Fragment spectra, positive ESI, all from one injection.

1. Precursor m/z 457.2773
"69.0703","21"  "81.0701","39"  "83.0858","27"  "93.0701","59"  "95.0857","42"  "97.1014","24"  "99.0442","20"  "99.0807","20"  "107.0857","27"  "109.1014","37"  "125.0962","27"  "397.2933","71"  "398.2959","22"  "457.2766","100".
[M+Na]+ of C22H42O8; a weak lead is Bis[2-(2-butoxyethoxy)ethyl] hexandioate, CCCCOCCOCCOC(=O)CCCCC(=O)OCCOCCOCCCC or something close to it. This ion alone may not settle the call. Confidence 0.65. Observed at 4.2 min.
Annotated peaks: 69.0703 C5H9+ | 81.0701 C6H9+ | 83.0858 C6H11+ | 93.0701 C7H9+ | 95.0857 C7H11+ | 97.1014 C7H13+ | 99.0442 C5H7O2+ | 99.0807 C6H11O+ | 107.0857 C8H11+ | 109.1014 C8H13+ | 457.2766 precursor

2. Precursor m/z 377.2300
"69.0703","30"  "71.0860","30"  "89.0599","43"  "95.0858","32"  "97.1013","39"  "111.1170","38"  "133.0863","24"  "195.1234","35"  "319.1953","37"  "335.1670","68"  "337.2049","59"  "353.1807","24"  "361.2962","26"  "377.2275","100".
Best ion formula, uncertain: C20H34NaO5+. A better scan would help confirm this. Confidence 0.67. Observed at 4.2 min.
Annotated peaks: 69.0703 C5H9+ | 71.0860 C5H11+ | 95.0858 C7H11+ | 97.1013 C7H13+ | 111.1170 C8H15+ | 195.1234 C8H19O5+ | 377.2275 precursor

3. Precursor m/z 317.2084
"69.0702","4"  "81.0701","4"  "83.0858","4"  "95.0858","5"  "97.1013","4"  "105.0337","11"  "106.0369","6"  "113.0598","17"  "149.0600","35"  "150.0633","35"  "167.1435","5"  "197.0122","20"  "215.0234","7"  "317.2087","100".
Fragments with one fitting formula: 97.1013 C7H13+, 95.0858 C7H11+, 83.0858 C6H11+, 81.0701 C6H9+, 69.0702 C5H9+. Observed at 4.2 min.

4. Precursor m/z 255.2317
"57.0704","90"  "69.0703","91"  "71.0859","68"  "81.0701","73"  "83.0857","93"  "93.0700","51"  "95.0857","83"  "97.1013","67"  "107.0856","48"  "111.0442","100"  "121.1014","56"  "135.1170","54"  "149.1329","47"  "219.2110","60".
Composition C16H31O2+; not identified further. Likely class: Fatty Acyls. Confidence 1.00. Observed at 4.2 min.
Annotated peaks: 57.0704 C4H9+ | 69.0703 C5H9+ | 71.0859 C5H11+ | 81.0701 C6H9+ | 83.0857 C6H11+ | 93.0700 C7H9+ | 95.0857 C7H11+ | 97.1013 C7H13+ | 107.0856 C8H11+ | 121.1014 C9H13+ | 135.1170 C10H15+ | 219.2110 C16H27+ loss of 2 H2O

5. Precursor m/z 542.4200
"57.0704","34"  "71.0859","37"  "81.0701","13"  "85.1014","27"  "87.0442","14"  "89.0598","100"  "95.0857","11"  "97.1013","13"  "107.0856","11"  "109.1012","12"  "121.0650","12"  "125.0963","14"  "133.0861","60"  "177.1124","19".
Ion C34H56NO4+, likely [M+NH4]+ of C34H52O4; structure open. Confidence 0.81. Observed at 4.2 min.
Annotated peaks: 57.0704 C4H9+ | 71.0859 C5H11+ | 81.0701 C6H9+ | 85.1014 C6H13+ | 87.0442 C4H7O2+ | 95.0857 C7H11+ | 97.1013 C7H13+ | 107.0856 C8H11+ | 109.1012 C8H13+ | 121.0650 C8H9O+

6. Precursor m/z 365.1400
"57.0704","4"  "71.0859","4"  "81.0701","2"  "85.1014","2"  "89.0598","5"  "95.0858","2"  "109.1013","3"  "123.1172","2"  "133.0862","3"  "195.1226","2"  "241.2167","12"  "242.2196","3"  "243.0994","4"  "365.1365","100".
Fragments with one fitting formula: 123.1172 C9H15+, 109.1013 C8H13+, 95.0858 C7H11+, 89.0598 C4H9O2+, 85.1014 C6H13+, 81.0701 C6H9+, 71.0859 C5H11+, 57.0704 C4H9+. Commonly read as 89.0598 (polyethylene glycol unit), though other structures fit. Observed at 4.3 min.

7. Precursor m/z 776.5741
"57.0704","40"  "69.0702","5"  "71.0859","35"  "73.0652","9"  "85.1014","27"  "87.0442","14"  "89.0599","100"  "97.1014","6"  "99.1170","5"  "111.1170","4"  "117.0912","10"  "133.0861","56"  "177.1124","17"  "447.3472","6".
Ion C38H82NO14+, likely [M+NH4]+ of C38H78O14; structure open. Likely class: Organooxygen compounds. Confidence 0.85. Observed at 4.3 min.
Candidates for C38H78O14 [M+NH4]+, with the chance of each: CCCCCCCCCCCCOCCOCCOCCOCCOCCOCCOCCOCCOCCOCCOCCOCCOCCO, p=30% | other, p=70%
Annotated peaks: 57.0704 C4H9+ | 69.0702 C5H9+ | 71.0859 C5H11+ | 73.0652 C4H9O+ | 85.1014 C6H13+ | 87.0442 C4H7O2+ | 89.0599 C4H9O2+ | 97.1014 C7H13+ | 99.1170 C7H15+ | 111.1170 C8H15+ | 117.0912 C6H13O2+ | 133.0861 C6H13O3+ | 177.1124 C8H17O4+

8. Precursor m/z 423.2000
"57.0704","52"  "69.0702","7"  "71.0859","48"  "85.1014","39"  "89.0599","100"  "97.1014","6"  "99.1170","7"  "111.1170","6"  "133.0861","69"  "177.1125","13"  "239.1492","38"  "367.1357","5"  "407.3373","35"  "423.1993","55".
Ion C20H32NaO8+, likely [M+Na]+ of C20H32O8; structure open. This ion alone may not settle the call. Confidence 0.85. Observed at 4.3 min.
Annotated peaks: 57.0704 C4H9+ | 69.0702 C5H9+ | 71.0859 C5H11+ | 85.1014 C6H13+ | 89.0599 C4H9O2+ | 97.1014 C7H13+ | 99.1170 C7H15+ | 111.1170 C8H15+ | 133.0861 C6H13O3+ | 177.1125 C8H17O4+ | 239.1492 C10H23O6+ | 367.1357 C16H24NaO8+ loss of C4H8 | 423.1993 precursor

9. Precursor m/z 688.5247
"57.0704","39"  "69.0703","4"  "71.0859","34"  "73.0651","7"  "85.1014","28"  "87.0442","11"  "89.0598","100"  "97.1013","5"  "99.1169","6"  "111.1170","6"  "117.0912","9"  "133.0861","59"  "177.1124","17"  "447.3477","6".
[M+NH4]+ of C34H70O12; a weak lead is CCCCCCCCCCCCOCCOCCOCCOCCOCCOCCOCCOCCOCCOCCOCCO or something close to it. Likely class: Organooxygen compounds. Confidence 0.57. Observed at 4.3 min.
Candidates for C34H70O12 [M+NH4]+, with the chance of each: CCCCCCCCCCCCOCCOCCOCCOCCOCCOCCOCCOCCOCCOCCOCCO, p=57% | other, p=43%
Annotated peaks: 57.0704 C4H9+ | 69.0703 C5H9+ | 71.0859 C5H11+ | 73.0651 C4H9O+ | 85.1014 C6H13+ | 87.0442 C4H7O2+ | 89.0598 C4H9O2+ | 97.1013 C7H13+ | 99.1169 C7H15+ | 111.1170 C8H15+ | 117.0912 C6H13O2+ | 133.0861 C6H13O3+ | 177.1124 C8H17O4+

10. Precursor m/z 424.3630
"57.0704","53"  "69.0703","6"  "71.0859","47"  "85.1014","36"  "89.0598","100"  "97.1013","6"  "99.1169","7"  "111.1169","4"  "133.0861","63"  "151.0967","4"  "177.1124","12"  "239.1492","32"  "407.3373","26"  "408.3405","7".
[M+NH4]+ of C22H46O6; a weak lead is Laureth-5, CCCCCCCCCCCCOCCOCCOCCOCCOCCO or something close to it. Likely class: Organooxygen compounds. Confidence 0.69. Observed at 4.4 min.
Candidates for C22H46O6 [M+NH4]+, with the chance of each: Laureth-5, CCCCCCCCCCCCOCCOCCOCCOCCOCCO, p=69% | CCCCCC(C)CCCCCOCCOCCOCCOCCOCCO, p=7% | CCCCCCCCC(C)CCOCCOCCOCCOCCOCCO, p=6% | CCCCCCC(C)CCCCOCCOCCOCCOCCOCCO, p=3% | other, p=15%
Annotated peaks: 57.0704 C4H9+ | 69.0703 C5H9+ | 71.0859 C5H11+ | 85.1014 C6H13+ | 97.1013 C7H13+ | 99.1169 C7H15+ | 111.1169 C8H15+ | 151.0967 C6H15O4+ | 239.1492 C10H23O6+ | 407.3373 C22H47O6+ loss of NH3

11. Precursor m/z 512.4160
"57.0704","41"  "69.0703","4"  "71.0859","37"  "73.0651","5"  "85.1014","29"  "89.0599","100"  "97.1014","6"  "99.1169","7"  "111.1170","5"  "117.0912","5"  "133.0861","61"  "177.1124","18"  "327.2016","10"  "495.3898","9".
[M+NH4]+ of C26H54O8; a weak lead is Dodecylheptaglycol, CCCCCCCCCCCCOCCOCCOCCOCCOCCOCCOCCO or something close to it. Likely class: Organooxygen compounds. Confidence 0.54. Observed at 4.4 min.
Candidates for C26H54O8 [M+NH4]+, with the chance of each: Dodecylheptaglycol, CCCCCCCCCCCCOCCOCCOCCOCCOCCOCCOCCO, p=54% | other, p=46%
Annotated peaks: 57.0704 C4H9+ | 69.0703 C5H9+ | 71.0859 C5H11+ | 73.0651 C4H9O+ | 85.1014 C6H13+ | 89.0599 C4H9O2+ | 97.1014 C7H13+ | 99.1169 C7H15+ | 111.1170 C8H15+ | 117.0912 C6H13O2+ | 133.0861 C6H13O3+ | 177.1124 C8H17O4+ | 327.2016 C14H31O8+ | 495.3898 C26H55O8+ loss of NH3

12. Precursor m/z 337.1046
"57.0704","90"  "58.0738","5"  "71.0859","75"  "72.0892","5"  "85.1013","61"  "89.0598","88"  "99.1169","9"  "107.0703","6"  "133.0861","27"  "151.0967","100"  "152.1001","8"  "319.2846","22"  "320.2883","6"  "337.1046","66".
Best ion formula, uncertain: C18H18NaO5+. A better scan would help confirm this. Confidence 0.69. Observed at 4.4 min.
Annotated peaks: 57.0704 C4H9+ | 71.0859 C5H11+ | 85.1013 C6H13+ | 107.0703 C4H11O3+ | 337.1046 precursor

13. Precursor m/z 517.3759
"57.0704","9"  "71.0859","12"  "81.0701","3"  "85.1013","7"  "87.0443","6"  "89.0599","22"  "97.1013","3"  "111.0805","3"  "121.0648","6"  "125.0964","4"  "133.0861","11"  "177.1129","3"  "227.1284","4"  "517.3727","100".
Best ion formula, uncertain: C28H53O8+. Observed at 4.4 min.
Annotated peaks: 57.0704 C4H9+ | 71.0859 C5H11+ | 81.0701 C6H9+ | 85.1013 C6H13+ | 87.0443 C4H7O2+ | 97.1013 C7H13+ | 111.0805 C7H11O+ | 121.0648 C8H9O+ | 227.1284 C12H19O4+ | 517.3727 precursor

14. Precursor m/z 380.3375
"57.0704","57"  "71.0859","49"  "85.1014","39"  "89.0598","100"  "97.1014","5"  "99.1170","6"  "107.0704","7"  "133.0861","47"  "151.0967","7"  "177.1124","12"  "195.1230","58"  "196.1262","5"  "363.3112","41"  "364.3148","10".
Likely 3,6,9,12-Tetraoxatetracosan-1-ol, CCCCCCCCCCCCOCCOCCOCCOCCO or a close isomer (C20H42O5, [M+NH4]+). Likely class: Organooxygen compounds. Confidence 0.79. Observed at 4.4 min.
Candidates for C20H42O5 [M+NH4]+, with the chance of each: 3,6,9,12-Tetraoxatetracosan-1-ol, CCCCCCCCCCCCOCCOCCOCCOCCO, p=79% | 2-[2-[2-[2-(5-methylundecoxy)ethoxy]ethoxy]ethoxy]ethanol, CCCCCCC(C)CCCCOCCOCCOCCOCCO, p=5% | other, p=16%
Annotated peaks: 57.0704 C4H9+ | 71.0859 C5H11+ | 85.1014 C6H13+ | 97.1014 C7H13+ | 99.1170 C7H15+ | 107.0704 C4H11O3+ | 151.0967 C6H15O4+ | 195.1230 C8H19O5+ | 363.3112 C20H43O5+ loss of NH3

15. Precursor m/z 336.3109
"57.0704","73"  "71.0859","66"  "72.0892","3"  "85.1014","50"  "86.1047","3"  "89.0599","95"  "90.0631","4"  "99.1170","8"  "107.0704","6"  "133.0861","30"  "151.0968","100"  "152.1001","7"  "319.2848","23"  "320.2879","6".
Likely Triethylene Glycol Monododecyl Ether, CCCCCCCCCCCCOCCOCCOCCO or a close isomer (C18H38O4, [M+NH4]+). Confidence 0.79. Observed at 4.4 min.
Candidates for C18H38O4 [M+NH4]+, with the chance of each: Triethylene Glycol Monododecyl Ether, CCCCCCCCCCCCOCCOCCOCCO, p=79% | 2-[2-[2-(10-methylundecoxy)ethoxy]ethoxy]ethanol, CC(C)CCCCCCCCCOCCOCCOCCO, p=3% | other, p=18%
Annotated peaks: 57.0704 C4H9+ | 71.0859 C5H11+ | 85.1014 C6H13+ | 99.1170 C7H15+ | 107.0704 C4H11O3+ | 151.0968 C6H15O4+ | 319.2848 C18H39O4+ loss of NH3

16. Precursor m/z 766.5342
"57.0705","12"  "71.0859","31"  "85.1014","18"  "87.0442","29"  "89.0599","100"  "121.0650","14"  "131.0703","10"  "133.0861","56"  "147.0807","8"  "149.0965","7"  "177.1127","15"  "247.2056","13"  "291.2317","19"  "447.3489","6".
[M+NH4]+ of C39H72O13; a weak lead is CCCCCCCCCc1ccc(OCCOCCOCCOCCOCCOCCOCCOCCOCCOCCOCCOCCO)cc1 or something close to it. Confidence 0.52. Observed at 4.4 min.
Candidates for C39H72O13 [M+NH4]+, with the chance of each: CCCCCCCCCc1ccc(OCCOCCOCCOCCOCCOCCOCCOCCOCCOCCOCCOCCO)cc1, p=33% | CCCCCCC(C)(C)c1ccc(OCCOCCOCCOCCOCCOCCOCCOCCOCCOCCOCCOCCO)cc1, p=4% | other, p=63%
Annotated peaks: 57.0705 C4H9+ | 71.0859 C5H11+ | 85.1014 C6H13+ | 87.0442 C4H7O2+ | 89.0599 C4H9O2+ | 121.0650 C8H9O+ | 131.0703 C6H11O3+ | 133.0861 C6H13O3+ | 147.0807 C10H11O+ | 149.0965 C10H13O+ | 177.1127 C8H17O4+ | 247.2056 C17H27O+ | 291.2317 C19H31O2+

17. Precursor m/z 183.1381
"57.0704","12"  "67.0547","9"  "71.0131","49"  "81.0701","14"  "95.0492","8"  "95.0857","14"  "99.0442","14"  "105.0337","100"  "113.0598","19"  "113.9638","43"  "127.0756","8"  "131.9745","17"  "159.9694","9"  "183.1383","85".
Ion C11H19O2+, likely [M+H]+ of C11H18O2; structure open. Observed at 4.4 min.

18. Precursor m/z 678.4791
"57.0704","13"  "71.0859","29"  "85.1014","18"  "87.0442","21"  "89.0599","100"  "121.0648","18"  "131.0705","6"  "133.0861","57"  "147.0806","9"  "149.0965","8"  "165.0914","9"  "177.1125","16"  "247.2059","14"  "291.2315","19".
[M+NH4]+ of C35H64O11; a weak lead is CC(C)CCCCCCc1ccc(OCCOCCOCCOCCOCCOCCOCCOCCOCCOCCO)cc1 or something close to it. Confidence 0.52. Observed at 4.4 min.
Candidates for C35H64O11 [M+NH4]+, with the chance of each: CCCCCCCCCc1ccc(OCCOCCOCCOCCOCCOCCOCCOCCOCCOCCO)cc1, p=29% | CCCCCCC(C)(C)c1ccc(OCCOCCOCCOCCOCCOCCOCCOCCOCCOCCO)cc1, p=14% | CC(C)C(C)CC(C)(C)c1ccc(OCCOCCOCCOCCOCCOCCOCCOCCOCCOCCO)cc1, p=6% | CC(C)CCCCCCc1ccc(OCCOCCOCCOCCOCCOCCOCCOCCOCCOCCO)cc1, p=3% | other, p=48%
Annotated peaks: 57.0704 C4H9+ | 71.0859 C5H11+ | 85.1014 C6H13+ | 87.0442 C4H7O2+ | 89.0599 C4H9O2+ | 121.0648 C8H9O+ | 131.0705 C6H11O3+ | 133.0861 C6H13O3+ | 147.0806 C10H11O+ | 149.0965 C10H13O+ | 165.0914 C10H13O2+ | 177.1125 C8H17O4+ | 247.2059 C17H27O+ | 291.2315 C19H31O2+

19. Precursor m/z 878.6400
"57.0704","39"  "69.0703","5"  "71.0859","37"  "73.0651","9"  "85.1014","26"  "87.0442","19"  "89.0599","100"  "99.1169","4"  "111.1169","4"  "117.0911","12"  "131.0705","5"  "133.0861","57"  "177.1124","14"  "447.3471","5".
[M+NH4]+ of C43H88O16; a weak lead is CCCCCCCCCCCCCOCCOCCOCCOCCOCCOCCOCCOCCOCCOCCOCCOCCOCCOCCOCCO or something close to it. Confidence 0.51. Observed at 4.5 min.
Candidates for C43H88O16 [M+NH4]+, with the chance of each: CCCCCCCCCCCCCOCCOCCOCCOCCOCCOCCOCCOCCOCCOCCOCCOCCOCCOCCOCCO, p=28% | CC(C)CCCCCCCCCCOCCOCCOCCOCCOCCOCCOCCOCCOCCOCCOCCOCCOCCOCCOCCO, p=7% | other, p=65%
Annotated peaks: 57.0704 C4H9+ | 69.0703 C5H9+ | 71.0859 C5H11+ | 73.0651 C4H9O+ | 85.1014 C6H13+ | 87.0442 C4H7O2+ | 89.0599 C4H9O2+ | 111.1169 C8H15+ | 117.0911 C6H13O2+ | 131.0705 C6H11O3+ | 133.0861 C6H13O3+ | 177.1124 C8H17O4+ | 447.3471 C28H47O4+

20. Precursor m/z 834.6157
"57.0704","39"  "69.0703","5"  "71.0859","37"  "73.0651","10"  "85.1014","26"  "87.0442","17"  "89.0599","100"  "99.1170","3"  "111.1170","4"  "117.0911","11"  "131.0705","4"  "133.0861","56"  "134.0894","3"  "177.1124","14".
Ion C41H88NO15+, likely [M+NH4]+ of C41H84O15; structure open. Likely class: Organooxygen compounds. Confidence 0.83. Observed at 4.5 min.
Candidates for C41H84O15 [M+NH4]+, with the chance of each: CCCCCCCCCCCCCOCCOCCOCCOCCOCCOCCOCCOCCOCCOCCOCCOCCOCCOCCO, p=28% | CC(C)CCCCCCCCCCOCCOCCOCCOCCOCCOCCOCCOCCOCCOCCOCCOCCOCCOCCO, p=6% | other, p=66%
Annotated peaks: 57.0704 C4H9+ | 69.0703 C5H9+ | 71.0859 C5H11+ | 73.0651 C4H9O+ | 85.1014 C6H13+ | 87.0442 C4H7O2+ | 89.0599 C4H9O2+ | 117.0911 C6H13O2+ | 131.0705 C6H11O3+ | 133.0861 C6H13O3+ | 177.1124 C8H17O4+

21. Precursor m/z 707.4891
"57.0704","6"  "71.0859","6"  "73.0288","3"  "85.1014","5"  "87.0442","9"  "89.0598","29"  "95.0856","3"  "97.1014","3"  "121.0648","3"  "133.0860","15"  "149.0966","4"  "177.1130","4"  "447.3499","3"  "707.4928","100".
Ion C35H72NaO12+, likely [M+Na]+ of C35H72O12; structure open. Likely class: Organooxygen compounds. This ion alone may not settle the call. Confidence 0.83. Observed at 4.5 min.
Annotated peaks: 57.0704 C4H9+ | 71.0859 C5H11+ | 73.0288 C3H5O2+ | 85.1014 C6H13+ | 87.0442 C4H7O2+ | 89.0598 C4H9O2+ | 95.0856 C7H11+ | 97.1014 C7H13+ | 121.0648 C8H9O+ | 133.0860 C6H13O3+ | 149.0966 C10H13O+ | 177.1130 C8H17O4+ | 707.4928 precursor

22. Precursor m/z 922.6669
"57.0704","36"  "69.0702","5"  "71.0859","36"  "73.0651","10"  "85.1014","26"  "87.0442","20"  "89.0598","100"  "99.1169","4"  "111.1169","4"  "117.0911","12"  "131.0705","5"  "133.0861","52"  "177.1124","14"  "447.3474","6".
[M+NH4]+ of C45H92O17; a weak lead is CCCCCCCCCCCCCOCCOCCOCCOCCOCCOCCOCCOCCOCCOCCOCCOCCOCCOCCOCCOCCO or something close to it. Confidence 0.51. Observed at 4.5 min.
Candidates for C45H92O17 [M+NH4]+, with the chance of each: CCCCCCCCCCCCCOCCOCCOCCOCCOCCOCCOCCOCCOCCOCCOCCOCCOCCOCCOCCOCCO, p=33% | CC(C)CCCCCCCCCCOCCOCCOCCOCCOCCOCCOCCOCCOCCOCCOCCOCCOCCOCCOCCOCCO, p=9% | other, p=58%
Annotated peaks: 57.0704 C4H9+ | 69.0702 C5H9+ | 71.0859 C5H11+ | 73.0651 C4H9O+ | 85.1014 C6H13+ | 87.0442 C4H7O2+ | 89.0598 C4H9O2+ | 117.0911 C6H13O2+ | 131.0705 C6H11O3+ | 133.0861 C6H13O3+ | 177.1124 C8H17O4+ | 447.3474 C28H47O4+

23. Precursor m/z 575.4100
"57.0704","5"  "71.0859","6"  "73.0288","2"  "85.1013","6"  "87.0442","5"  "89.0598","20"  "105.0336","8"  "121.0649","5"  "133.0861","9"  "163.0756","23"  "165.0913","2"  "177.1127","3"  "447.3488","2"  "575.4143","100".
[M+Na]+ of C29H60O9; a weak lead is CCCCCCCCCCCCCOCCOCCOCCOCCOCCOCCOCCOCCO or something close to it. Likely class: Organooxygen compounds. This ion alone may not settle the call. Confidence 0.51. Observed at 4.5 min.
Annotated peaks: 57.0704 C4H9+ | 71.0859 C5H11+ | 73.0288 C3H5O2+ | 85.1013 C6H13+ | 87.0442 C4H7O2+ | 89.0598 C4H9O2+ | 105.0336 C7H5O+ | 121.0649 C8H9O+ | 133.0861 C6H13O3+ | 163.0756 C10H11O2+ | 165.0913 C10H13O2+ | 177.1127 C8H17O4+ | 447.3488 C28H47O4+ | 575.4143 precursor

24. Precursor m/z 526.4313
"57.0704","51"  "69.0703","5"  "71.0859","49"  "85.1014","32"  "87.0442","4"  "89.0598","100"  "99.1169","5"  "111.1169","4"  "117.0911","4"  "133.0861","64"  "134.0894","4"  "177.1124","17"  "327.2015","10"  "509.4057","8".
[M+NH4]+ of C27H56O8; a weak lead is CCCCCCCCCCCCCOCCOCCOCCOCCOCCOCCOCCO or something close to it. Likely class: Organooxygen compounds. Confidence 0.69. Observed at 4.5 min.
Candidates for C27H56O8 [M+NH4]+, with the chance of each: CCCCCCCCCCCCCOCCOCCOCCOCCOCCOCCOCCO, p=69% | CC(C)CCCCCCCCCCOCCOCCOCCOCCOCCOCCOCCO, p=4% | other, p=27%
Annotated peaks: 57.0704 C4H9+ | 69.0703 C5H9+ | 71.0859 C5H11+ | 85.1014 C6H13+ | 99.1169 C7H15+ | 111.1169 C8H15+ | 327.2015 C14H31O8+ | 509.4057 C27H57O8+ loss of NH3

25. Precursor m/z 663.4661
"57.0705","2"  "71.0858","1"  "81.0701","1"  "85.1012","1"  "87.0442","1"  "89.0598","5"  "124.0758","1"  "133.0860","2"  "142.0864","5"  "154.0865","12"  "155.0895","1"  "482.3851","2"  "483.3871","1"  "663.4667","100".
Best ion formula, uncertain: C33H68NaO11+. This ion alone may not settle the call. Observed at 4.5 min.

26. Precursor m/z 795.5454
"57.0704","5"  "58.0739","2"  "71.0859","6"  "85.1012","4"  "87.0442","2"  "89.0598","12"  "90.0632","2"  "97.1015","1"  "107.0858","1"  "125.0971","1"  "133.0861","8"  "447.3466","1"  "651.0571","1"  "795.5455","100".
Ion C39H80NaO14+, likely [M+Na]+ of C39H80O14; structure open. Likely class: Organooxygen compounds. This ion alone may not settle the call. Confidence 0.83. Observed at 4.5 min.
Annotated peaks: 57.0704 C4H9+ | 71.0859 C5H11+ | 85.1012 C6H13+ | 87.0442 C4H7O2+ | 89.0598 C4H9O2+ | 97.1015 C7H13+ | 107.0858 C8H11+ | 133.0861 C6H13O3+ | 795.5455 precursor

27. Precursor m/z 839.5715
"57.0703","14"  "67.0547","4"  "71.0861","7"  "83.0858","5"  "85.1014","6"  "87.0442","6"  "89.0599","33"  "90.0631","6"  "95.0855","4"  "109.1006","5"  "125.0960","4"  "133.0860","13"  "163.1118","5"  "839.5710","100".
Best ion formula, uncertain: C41H84NaO15+. This ion alone may not settle the call. Confidence 0.70. Observed at 4.5 min.
Annotated peaks: 57.0703 C4H9+ | 67.0547 C5H7+ | 71.0861 C5H11+ | 83.0858 C6H11+ | 85.1014 C6H13+ | 87.0442 C4H7O2+ | 89.0599 C4H9O2+ | 95.0855 C7H11+ | 109.1006 C8H13+ | 133.0860 C6H13O3+ | 163.1118 C11H15O+ | 839.5710 precursor

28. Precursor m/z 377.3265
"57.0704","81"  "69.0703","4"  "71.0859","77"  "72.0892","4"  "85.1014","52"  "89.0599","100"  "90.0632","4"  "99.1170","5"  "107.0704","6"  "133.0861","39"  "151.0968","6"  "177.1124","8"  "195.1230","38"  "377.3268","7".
[M+H]+ of C21H44O5; a weak lead is 2-[2-[2-(2-tridecoxyethoxy)ethoxy]ethoxy]ethanol, CCCCCCCCCCCCCOCCOCCOCCOCCO or something close to it. Likely class: Organooxygen compounds. Confidence 0.58. Observed at 4.6 min.
Candidates for C21H44O5 [M+H]+, with the chance of each: 2-[2-[2-(2-tridecoxyethoxy)ethoxy]ethoxy]ethanol, CCCCCCCCCCCCCOCCOCCOCCOCCO, p=58% | other, p=42%
Annotated peaks: 57.0704 C4H9+ | 71.0859 C5H11+ | 85.1014 C6H13+ | 99.1170 C7H15+ | 107.0704 C4H11O3+ | 151.0968 C6H15O4+ | 195.1230 C8H19O5+ | 377.3268 precursor

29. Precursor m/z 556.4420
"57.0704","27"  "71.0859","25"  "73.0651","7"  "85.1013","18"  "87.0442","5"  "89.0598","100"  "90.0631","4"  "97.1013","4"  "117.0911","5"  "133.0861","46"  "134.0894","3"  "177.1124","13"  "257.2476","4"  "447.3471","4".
Likely Octaethylene glycol monododecyl ether, CCCCCCCCCCCCOCCOCCOCCOCCOCCOCCOCCOCCO or a close isomer (C28H58O9, [M+NH4]+). Likely class: Organooxygen compounds. Confidence 0.74. Observed at 4.6 min.
Candidates for C28H58O9 [M+NH4]+, with the chance of each: Octaethylene glycol monododecyl ether, CCCCCCCCCCCCOCCOCCOCCOCCOCCOCCOCCOCCO, p=74% | other, p=26%
Annotated peaks: 57.0704 C4H9+ | 71.0859 C5H11+ | 73.0651 C4H9O+ | 85.1013 C6H13+ | 87.0442 C4H7O2+ | 89.0598 C4H9O2+ | 117.0911 C6H13O2+ | 133.0861 C6H13O3+ | 177.1124 C8H17O4+ | 257.2476 C16H33O2+

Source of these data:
Organism: Homo sapiens
Acquired on: Q Exactive
This injection: extract: ethanol-water (9:1); material: oral cavity swab; method: C18 reverse phase, positive ESI, Q Exactive; time: day 1
